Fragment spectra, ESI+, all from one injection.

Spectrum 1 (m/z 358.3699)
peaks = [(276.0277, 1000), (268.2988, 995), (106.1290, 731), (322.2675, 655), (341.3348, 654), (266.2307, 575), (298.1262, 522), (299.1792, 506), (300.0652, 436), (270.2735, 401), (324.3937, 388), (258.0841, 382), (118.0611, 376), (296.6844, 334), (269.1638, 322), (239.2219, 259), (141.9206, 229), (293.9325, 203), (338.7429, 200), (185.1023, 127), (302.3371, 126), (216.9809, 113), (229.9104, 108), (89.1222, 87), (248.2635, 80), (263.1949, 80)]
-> Tentative composition C22H48NO2+. It comes off at 1980 s.

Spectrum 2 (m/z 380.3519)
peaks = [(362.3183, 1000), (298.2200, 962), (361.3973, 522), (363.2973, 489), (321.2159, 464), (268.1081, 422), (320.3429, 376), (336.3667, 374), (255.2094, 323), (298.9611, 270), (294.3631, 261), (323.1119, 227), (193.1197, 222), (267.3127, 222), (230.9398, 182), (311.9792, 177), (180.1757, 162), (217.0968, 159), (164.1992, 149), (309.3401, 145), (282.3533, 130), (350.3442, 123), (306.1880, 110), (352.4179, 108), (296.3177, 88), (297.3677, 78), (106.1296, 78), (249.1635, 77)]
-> Tentative composition C22H47NNaO2+. Another ion of the same compound would help confirm this. It comes off at 1909 s.

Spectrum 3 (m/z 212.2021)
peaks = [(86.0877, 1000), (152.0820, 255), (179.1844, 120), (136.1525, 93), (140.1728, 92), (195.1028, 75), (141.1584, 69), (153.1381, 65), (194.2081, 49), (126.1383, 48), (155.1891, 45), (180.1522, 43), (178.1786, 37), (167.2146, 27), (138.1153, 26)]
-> Tentative composition C13H26NO+. This scan alone may not settle the call. Much of the strong signal is not assigned to this ion. It comes off at 1932 s.

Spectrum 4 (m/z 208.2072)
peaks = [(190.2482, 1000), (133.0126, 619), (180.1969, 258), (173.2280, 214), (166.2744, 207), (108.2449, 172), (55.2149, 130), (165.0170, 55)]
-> Tentative composition C14H26N+. Much of the strong signal is not assigned to this ion. It comes off at 1966 s.

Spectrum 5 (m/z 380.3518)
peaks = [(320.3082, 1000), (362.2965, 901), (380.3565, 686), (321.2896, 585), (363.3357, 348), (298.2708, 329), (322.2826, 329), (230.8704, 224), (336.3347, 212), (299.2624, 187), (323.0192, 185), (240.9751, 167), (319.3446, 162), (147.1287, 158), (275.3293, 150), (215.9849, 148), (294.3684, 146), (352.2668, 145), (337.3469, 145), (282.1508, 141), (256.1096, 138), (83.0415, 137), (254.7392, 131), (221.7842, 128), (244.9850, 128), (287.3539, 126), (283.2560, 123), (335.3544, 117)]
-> Tentative composition C22H47NNaO2+. Another ion of the same compound would help confirm this. It comes off at 1957 s.

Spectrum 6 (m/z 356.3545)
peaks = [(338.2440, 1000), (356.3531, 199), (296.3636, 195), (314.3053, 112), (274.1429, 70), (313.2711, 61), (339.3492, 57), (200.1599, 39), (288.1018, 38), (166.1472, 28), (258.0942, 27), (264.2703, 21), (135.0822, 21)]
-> Tentative composition C22H46NO2+. This scan alone may not settle the call. Much of the strong signal is not assigned to this ion. It comes off at 1907 s.

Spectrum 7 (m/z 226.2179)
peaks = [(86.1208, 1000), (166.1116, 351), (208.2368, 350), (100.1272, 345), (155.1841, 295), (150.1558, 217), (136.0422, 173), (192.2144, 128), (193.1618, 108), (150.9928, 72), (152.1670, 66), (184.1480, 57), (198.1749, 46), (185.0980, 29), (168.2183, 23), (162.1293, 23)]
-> Tentative composition C14H28NO+. This scan alone may not settle the call. Much of the strong signal is not assigned to this ion. It comes off at 1963 s.

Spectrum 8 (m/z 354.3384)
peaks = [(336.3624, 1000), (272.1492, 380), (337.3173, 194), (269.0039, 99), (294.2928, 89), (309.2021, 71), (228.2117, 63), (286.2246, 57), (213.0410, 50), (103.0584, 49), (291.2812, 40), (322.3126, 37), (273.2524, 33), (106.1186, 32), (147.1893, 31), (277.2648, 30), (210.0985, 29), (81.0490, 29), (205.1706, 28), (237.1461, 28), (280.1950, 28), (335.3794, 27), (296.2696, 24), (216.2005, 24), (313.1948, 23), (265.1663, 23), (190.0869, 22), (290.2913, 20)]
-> Tentative composition C22H44NO2+. Much of the strong signal is not assigned to this ion. It comes off at 1959 s.

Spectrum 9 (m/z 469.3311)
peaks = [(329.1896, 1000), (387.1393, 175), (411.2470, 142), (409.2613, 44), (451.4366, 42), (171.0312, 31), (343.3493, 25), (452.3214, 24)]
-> Tentative composition C28H46NaO4+. This scan alone may not settle the call. Much of the strong signal is not assigned to this ion. It comes off at 1992 s.

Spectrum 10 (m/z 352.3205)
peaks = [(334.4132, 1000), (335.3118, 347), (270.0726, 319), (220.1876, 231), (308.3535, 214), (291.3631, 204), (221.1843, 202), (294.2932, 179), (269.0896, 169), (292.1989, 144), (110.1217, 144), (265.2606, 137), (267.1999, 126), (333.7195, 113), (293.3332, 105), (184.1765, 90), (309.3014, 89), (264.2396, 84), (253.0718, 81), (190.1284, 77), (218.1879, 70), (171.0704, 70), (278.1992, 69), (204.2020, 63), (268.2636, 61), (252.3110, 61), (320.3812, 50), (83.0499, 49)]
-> Tentative composition C20H43NNaO2+. Another ion of the same compound would help confirm this. Much of the strong signal is not assigned to this ion. It comes off at 1926 s.

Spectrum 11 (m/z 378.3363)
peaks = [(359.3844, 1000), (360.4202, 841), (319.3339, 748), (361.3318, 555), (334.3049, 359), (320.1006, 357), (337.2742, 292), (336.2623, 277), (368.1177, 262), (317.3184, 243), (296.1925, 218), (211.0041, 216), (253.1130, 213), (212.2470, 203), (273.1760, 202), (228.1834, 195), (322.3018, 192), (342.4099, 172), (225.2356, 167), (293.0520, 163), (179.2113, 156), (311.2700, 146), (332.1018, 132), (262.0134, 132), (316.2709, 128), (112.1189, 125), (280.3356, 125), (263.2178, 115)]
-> Composition C22H45NNaO2+; not identified further. Another ion of the same compound would help confirm this. Much of the strong signal is not assigned to this ion. It comes off at 1953 s.

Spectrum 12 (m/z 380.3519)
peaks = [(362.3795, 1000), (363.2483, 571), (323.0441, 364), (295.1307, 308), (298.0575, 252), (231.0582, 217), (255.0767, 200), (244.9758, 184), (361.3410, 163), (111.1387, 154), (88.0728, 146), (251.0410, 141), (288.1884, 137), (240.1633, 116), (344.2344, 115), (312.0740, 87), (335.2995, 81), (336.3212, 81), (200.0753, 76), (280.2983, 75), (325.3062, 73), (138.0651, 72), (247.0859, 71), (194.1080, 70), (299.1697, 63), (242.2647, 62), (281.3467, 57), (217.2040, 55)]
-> Tentative composition C22H47NNaO2+. Another ion of the same compound would help confirm this. It comes off at 1987 s.

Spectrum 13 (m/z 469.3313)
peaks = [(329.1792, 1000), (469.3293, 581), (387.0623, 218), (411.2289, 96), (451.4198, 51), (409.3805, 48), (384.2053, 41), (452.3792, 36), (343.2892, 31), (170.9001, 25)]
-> Tentative composition C28H46NaO4+. This scan alone may not settle the call. Much of the strong signal is not assigned to this ion. It comes off at 1943 s.

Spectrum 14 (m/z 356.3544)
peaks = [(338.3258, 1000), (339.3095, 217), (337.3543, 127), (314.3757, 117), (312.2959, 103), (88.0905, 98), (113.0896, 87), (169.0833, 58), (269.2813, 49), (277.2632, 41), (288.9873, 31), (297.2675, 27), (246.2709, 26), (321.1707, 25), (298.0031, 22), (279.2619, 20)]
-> Tentative composition C22H46NO2+. Much of the strong signal is not assigned to this ion. It comes off at 1974 s.

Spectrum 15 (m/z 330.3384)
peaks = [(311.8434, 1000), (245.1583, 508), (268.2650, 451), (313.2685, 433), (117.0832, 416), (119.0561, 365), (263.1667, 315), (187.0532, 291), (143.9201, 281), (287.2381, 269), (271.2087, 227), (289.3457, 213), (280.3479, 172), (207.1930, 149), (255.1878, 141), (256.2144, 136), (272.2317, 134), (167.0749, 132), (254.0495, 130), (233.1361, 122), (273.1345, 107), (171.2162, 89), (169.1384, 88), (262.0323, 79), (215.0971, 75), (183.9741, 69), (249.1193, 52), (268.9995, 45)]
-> Tentative composition C20H44NO2+. Much of the strong signal is not assigned to this ion. It comes off at 1960 s.

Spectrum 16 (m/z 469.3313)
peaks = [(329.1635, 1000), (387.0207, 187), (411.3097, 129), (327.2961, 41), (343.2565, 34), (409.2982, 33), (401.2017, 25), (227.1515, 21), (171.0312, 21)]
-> Tentative composition C28H46NaO4+. This scan alone may not settle the call. Much of the strong signal is not assigned to this ion. It comes off at 1915 s.

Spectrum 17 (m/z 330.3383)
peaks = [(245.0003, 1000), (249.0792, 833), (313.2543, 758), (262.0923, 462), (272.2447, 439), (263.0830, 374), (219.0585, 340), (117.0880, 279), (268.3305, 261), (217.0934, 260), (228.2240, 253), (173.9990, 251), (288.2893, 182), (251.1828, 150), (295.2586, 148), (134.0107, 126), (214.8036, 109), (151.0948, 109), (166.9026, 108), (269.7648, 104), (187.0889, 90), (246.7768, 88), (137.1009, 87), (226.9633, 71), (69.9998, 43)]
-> Tentative composition C20H44NO2+. Much of the strong signal is not assigned to this ion. It comes off at 1921 s.

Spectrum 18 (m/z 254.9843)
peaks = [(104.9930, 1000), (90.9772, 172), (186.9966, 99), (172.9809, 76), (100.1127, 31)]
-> Reads as salt cluster ion (C5H7O6Na4+). It comes off at 1939 s.

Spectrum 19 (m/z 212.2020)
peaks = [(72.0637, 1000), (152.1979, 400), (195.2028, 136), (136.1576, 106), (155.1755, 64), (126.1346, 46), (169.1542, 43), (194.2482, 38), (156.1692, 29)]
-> Tentative composition C13H26NO+. Much of the strong signal is not assigned to this ion. It comes off at 1961 s.

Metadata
Source: Homo sapiens
MS platform: LTQ Orbitrap Velos
Preparation in this study: Bligh-Dyer chloroform/methanol/water extraction with internal standards; reverse-phase CSH C18 LC-MS/MS on Velos Orbitrap, positive mode, 34 min gradient.
Treatment: viral protein orf10 plasmid
Strain: HEK293T
Time: 48 h
Material: cells
Project: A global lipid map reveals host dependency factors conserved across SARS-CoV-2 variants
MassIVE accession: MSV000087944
